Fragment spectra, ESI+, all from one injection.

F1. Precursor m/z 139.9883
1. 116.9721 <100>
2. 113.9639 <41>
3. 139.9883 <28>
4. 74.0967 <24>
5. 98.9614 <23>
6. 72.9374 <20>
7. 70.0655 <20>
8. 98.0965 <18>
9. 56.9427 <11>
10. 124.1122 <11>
Likely inorganic or metal-containing ion. tR 3.5 min.

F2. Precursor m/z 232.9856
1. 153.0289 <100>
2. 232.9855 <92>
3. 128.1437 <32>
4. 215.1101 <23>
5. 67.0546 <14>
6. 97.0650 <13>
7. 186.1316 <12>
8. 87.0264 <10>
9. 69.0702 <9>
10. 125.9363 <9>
Precursor loses SO3 to 153.0289. Formula: undetermined. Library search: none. tR 3.5 min.

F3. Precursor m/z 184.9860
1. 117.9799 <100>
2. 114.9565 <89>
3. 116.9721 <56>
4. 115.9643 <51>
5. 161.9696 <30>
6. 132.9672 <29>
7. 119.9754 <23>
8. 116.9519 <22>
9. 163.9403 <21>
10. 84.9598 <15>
Likely inorganic or metal-containing ion. A better scan would help confirm this. tR 3.5 min.

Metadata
Organism or sample type: Homo sapiens
Mass spectrometer: Q Exactive
Study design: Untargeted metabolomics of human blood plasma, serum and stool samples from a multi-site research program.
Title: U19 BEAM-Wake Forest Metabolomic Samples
Tags: Serum, Plasma, Fecal
